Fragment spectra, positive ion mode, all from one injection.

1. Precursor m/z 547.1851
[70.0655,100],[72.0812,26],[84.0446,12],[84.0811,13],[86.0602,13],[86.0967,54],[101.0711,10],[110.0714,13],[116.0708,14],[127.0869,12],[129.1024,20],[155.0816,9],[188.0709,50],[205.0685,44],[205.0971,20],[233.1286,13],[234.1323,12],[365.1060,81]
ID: By mass alone: 155.0816 C7H11N2O2+, 129.1024 C6H13N2O+, 127.0869 C6H11N2O+, 116.0708 C5H10NO2+, 110.0714 C5H8N3+, 101.0711 C4H9N2O+, 86.0967 C5H12N+, 86.0602 C4H8NO+, 84.0811 C5H10N+, 84.0446 C4H6NO+, 72.0812 C4H10N+, 70.0655 C4H8N+. Formula: undetermined. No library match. Retention 1.1 min.

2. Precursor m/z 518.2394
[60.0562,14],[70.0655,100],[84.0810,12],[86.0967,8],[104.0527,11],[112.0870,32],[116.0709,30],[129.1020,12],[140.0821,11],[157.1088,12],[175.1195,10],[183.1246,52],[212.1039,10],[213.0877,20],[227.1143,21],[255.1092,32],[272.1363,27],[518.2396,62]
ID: By mass alone: 157.1088 C6H13N4O+, 140.0821 C6H10N3O+, 129.1020 C6H13N2O+, 116.0709 C5H10NO2+, 112.0870 C5H10N3+, 86.0967 C5H12N+, 84.0810 C5H10N+, 70.0655 C4H8N+. Formula: undetermined. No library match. Retention 1.4 min.

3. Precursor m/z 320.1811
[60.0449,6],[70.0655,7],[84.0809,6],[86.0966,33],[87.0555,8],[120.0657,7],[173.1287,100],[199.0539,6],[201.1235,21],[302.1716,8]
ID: C13H26N3O6+; most likely C13H25N3O6 as [M+H]+. No structure assigned. Class: Polypeptides. Confidence 0.97. Retention 1.5 min.
Fragment ions: 60.0449 C2H6NO+ | 70.0655 C4H8N+ | 84.0809 C5H10N+ | 86.0966 C5H12N+ | 87.0555 C3H7N2O+ | 120.0657 C4H10NO3+ | 173.1287 C8H17N2O2+ (C5H9NO4 lost) | 201.1235 C9H17N2O3+ (C4H9NO3 lost) | 302.1716 C13H24N3O5+ (H2O lost)
Ranked candidates for C13H25N3O6 [M+H]+: Ser-Ile-Thr, CCC(C)C(NC(=O)C(N)CO)C(=O)NC(C(=O)O)C(C)O: 0.30 | Ser-Leu-Thr, CC(C)CC(NC(=O)C(N)CO)C(=O)NC(C(=O)O)C(C)O: 0.07 | none of these: 0.63

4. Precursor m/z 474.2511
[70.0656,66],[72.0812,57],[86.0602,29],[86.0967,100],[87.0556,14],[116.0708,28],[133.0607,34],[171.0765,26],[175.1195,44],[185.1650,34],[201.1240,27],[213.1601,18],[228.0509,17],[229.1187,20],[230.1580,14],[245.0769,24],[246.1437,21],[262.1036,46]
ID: By mass alone: 171.0765 C7H11N2O3+, 116.0708 C5H10NO2+, 87.0556 C3H7N2O+, 86.0967 C5H12N+, 86.0602 C4H8NO+, 72.0812 C4H10N+, 70.0656 C4H8N+. Formula: undetermined. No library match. Retention 1.8 min.

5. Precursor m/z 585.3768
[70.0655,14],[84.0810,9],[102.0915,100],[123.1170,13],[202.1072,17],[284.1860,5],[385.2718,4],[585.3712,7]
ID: Tentative composition C30H53N2O9+. Confidence 0.69. Retention 3.7 min.
Fragment ions: 70.0655 C4H8N+ | 84.0810 C5H10N+ | 102.0915 C5H12NO+ | 123.1170 C9H15+ | 202.1072 C9H16NO4+ | 284.1860 C15H26NO4+ | 585.3712 precursor
Ranked candidates for C30H52N2O9 [M+H]+: CC1(C)CC(OC(=O)CCC(=O)OC2CC(C)(C)N(CCOC(=O)CCC(=O)O)C(C)(C)C2)CC(C)(C)N1CCO (in silico): 0.10 | none of these: 0.90

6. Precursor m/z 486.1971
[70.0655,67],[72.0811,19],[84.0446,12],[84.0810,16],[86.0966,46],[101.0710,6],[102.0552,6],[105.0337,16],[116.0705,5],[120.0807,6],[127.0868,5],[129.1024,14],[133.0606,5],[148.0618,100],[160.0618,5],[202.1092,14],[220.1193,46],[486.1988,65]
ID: By mass alone: 160.0618 C7H6N5+, 148.0618 C6H6N5+, 129.1024 C6H13N2O+, 127.0868 C6H11N2O+, 120.0807 C8H10N+, 102.0552 C4H8NO2+, 101.0710 C4H9N2O+, 86.0966 C5H12N+, 84.0810 C5H10N+, 84.0446 C4H6NO+, 72.0811 C4H10N+, 70.0655 C4H8N+. Formula: undetermined. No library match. Retention 4.6 min.

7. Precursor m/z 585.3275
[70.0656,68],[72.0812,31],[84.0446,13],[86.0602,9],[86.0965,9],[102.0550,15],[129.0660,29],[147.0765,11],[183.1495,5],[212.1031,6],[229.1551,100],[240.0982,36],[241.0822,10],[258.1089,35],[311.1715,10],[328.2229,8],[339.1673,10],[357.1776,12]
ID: C26H45N6O9+; most likely C26H44N6O9 as [M+H]+. No structure assigned. Confidence 0.82. Retention 4.7 min.
Fragment ions: 70.0656 C4H8N+ | 72.0812 C4H10N+ | 84.0446 C4H6NO+ | 86.0602 C4H8NO+ | 86.0965 C5H12N+ | 102.0550 C4H8NO2+ | 129.0660 C5H9N2O2+ | 147.0765 C5H11N2O3+ | 183.1495 C10H19N2O+ | 212.1031 C9H14N3O3+ | 229.1551 C11H21N2O3+ | 240.0982 C10H14N3O4+ | 241.0822 C10H13N2O5+ | 258.1089 C10H16N3O5+ | 311.1715 C14H23N4O4+ | 328.2229 C16H30N3O4+ | 339.1673 C15H23N4O5+ | 357.1776 C15H25N4O6+

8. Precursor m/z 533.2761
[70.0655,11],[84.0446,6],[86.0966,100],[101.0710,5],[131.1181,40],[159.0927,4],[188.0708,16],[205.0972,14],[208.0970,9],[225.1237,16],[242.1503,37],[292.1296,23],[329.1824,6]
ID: By mass alone: 131.1181 C6H15N2O+, 86.0966 C5H12N+, 84.0446 C4H6NO+, 70.0655 C4H8N+. Formula candidates: C30H37N4O5+ (score 0.20, explains 95%). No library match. Retention 4.9 min.

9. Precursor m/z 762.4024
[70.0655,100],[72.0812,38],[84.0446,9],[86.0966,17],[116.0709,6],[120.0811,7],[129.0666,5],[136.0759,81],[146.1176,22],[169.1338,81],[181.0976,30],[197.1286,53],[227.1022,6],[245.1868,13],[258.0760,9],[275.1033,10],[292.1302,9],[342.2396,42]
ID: By mass alone: 169.1338 C9H17N2O+, 146.1176 C7H16NO2+, 136.0759 C8H10NO+, 129.0666 C5H9N2O2+, 120.0811 C8H10N+, 116.0709 C5H10NO2+, 86.0966 C5H12N+, 84.0446 C4H6NO+, 72.0812 C4H10N+, 70.0655 C4H8N+. Formula: undetermined. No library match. Retention 6.1 min.

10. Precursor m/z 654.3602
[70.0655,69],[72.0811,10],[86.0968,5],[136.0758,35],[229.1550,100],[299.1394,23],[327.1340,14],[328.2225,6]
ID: By mass alone: 136.0758 C8H10NO+, 72.0811 C4H10N+, 70.0655 C4H8N+. Formula: undetermined. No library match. Retention 6.1 min.

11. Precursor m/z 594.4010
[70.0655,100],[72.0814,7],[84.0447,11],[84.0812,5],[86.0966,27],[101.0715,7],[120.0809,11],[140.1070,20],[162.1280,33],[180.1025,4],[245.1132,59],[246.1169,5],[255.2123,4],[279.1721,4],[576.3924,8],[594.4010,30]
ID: C33H56NO8+; most likely C33H55NO8 as [M+H]+. No structure assigned. Class: Steroids and steroid derivatives. Confidence 0.87. Retention 6.3 min.
Fragment ions: 70.0655 C4H8N+ | 72.0814 C4H10N+ | 84.0447 C4H6NO+ | 84.0812 C5H10N+ | 86.0966 C5H12N+ | 120.0809 C8H10N+ | 140.1070 C8H14NO+ | 162.1280 C11H16N+ | 180.1025 C10H14NO2+ | 594.4010 precursor

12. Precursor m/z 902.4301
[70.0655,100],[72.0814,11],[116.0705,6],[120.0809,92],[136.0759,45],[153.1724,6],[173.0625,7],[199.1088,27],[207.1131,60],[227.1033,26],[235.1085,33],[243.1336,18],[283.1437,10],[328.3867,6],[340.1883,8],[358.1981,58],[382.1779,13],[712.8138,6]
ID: [M+H]+ of C46H59N7O12; a weak lead is CC(C)CC(NC(=O)C(CCC(=O)O)NC(=O)C1CCCN1C(=O)C(Cc1ccc(O)cc1)NC(=O)C(Cc1ccccc1)NC(=O)C(Cc1ccc(O)cc1)NC(=O)C(C)N)C(=O)O or something close to it. Class: Polypeptides. Confidence 0.52. Retention 6.8 min.
Fragment ions: 70.0655 C4H8N+ | 72.0814 C4H10N+ | 116.0705 C5H10NO2+ | 120.0809 C8H10N+ | 136.0759 C8H10NO+ | 199.1088 C9H15N2O3+ | 207.1131 C11H15N2O2+ | 235.1085 C12H15N2O3+ | 243.1336 C11H19N2O4+ | 283.1437 C17H19N2O2+ | 340.1883 C17H22N7O+ | 382.1779 C22H20N7+
Ranked candidates for C46H59N7O12 [M+H]+: CC(C)CC(NC(=O)C(CCC(=O)O)NC(=O)C1CCCN1C(=O)C(Cc1ccc(O)cc1)NC(=O)C(Cc1ccccc1)NC(=O)C(Cc1ccc(O)cc1)NC(=O)C(C)N)C(=O)O: 0.28 | none of these: 0.72

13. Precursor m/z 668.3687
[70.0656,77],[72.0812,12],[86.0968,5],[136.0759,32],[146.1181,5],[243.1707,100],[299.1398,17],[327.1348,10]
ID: By mass alone: 136.0759 C8H10NO+, 72.0812 C4H10N+, 70.0656 C4H8N+. Formula: undetermined. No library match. Retention 6.8 min.

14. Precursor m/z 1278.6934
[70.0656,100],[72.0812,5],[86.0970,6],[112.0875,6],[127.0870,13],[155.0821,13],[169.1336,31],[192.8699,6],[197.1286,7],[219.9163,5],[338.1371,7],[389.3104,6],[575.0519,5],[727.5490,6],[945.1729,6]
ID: By mass alone: 169.1336 C9H17N2O+, 155.0821 C7H11N2O2+, 127.0870 C6H11N2O+, 112.0875 C5H10N3+, 86.0970 C5H12N+, 70.0656 C4H8N+. Formula: undetermined. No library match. Retention 6.8 min.

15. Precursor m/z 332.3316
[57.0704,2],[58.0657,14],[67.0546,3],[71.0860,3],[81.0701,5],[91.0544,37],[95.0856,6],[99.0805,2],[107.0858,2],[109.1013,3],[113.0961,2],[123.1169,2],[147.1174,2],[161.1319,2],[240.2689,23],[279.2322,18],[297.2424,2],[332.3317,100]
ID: Likely Benzyl-dimethyl-tetradecylammonium, CCCCCCCCCCCCCC[N+](C)(C)Cc1ccccc1 or a close isomer (C23H42N, [M]+). Class: Benzene and substituted derivatives. Confidence 0.89. Retention 11.0 min.
Fragment ions: 57.0704 C4H9+ | 58.0657 C3H8N+ | 67.0546 C5H7+ | 71.0860 C5H11+ | 81.0701 C6H9+ | 91.0544 C7H7+ | 95.0856 C7H11+ | 107.0858 C8H11+ | 109.1013 C8H13+ | 123.1169 C9H15+ | 147.1174 C11H15+ (C12H27N lost) | 161.1319 C12H17+ (C11H25N lost) | 240.2689 C16H34N+ (C7H8 lost) | 332.3317 precursor
Ranked candidates for C23H42N [M]+: Benzyl-dimethyl-tetradecylammonium, CCCCCCCCCCCCCC[N+](C)(C)Cc1ccccc1: 0.89 | none of these: 0.11

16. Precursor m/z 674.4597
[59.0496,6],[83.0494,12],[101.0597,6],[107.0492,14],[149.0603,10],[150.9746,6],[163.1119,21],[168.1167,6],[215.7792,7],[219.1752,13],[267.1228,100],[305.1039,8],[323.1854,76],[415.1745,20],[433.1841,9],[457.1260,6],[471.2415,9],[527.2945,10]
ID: By mass alone: 163.1119 C11H15O+, 107.0492 C7H7O+, 101.0597 C5H9O2+, 83.0494 C5H7O+, 59.0496 C3H7O+. Formula: undetermined. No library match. Retention 12.4 min.

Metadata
Source: Bacteroides thetaiotaomicron
Acquired on: Q Exactive
Sample metadata: time: 0 h; treatment: Burger extract; medium: PSB; method: C18 reverse phase, positive mode, Q Exactive; extract: C18 SPE, methanol-water (1:1); strain: VPI-5482
Data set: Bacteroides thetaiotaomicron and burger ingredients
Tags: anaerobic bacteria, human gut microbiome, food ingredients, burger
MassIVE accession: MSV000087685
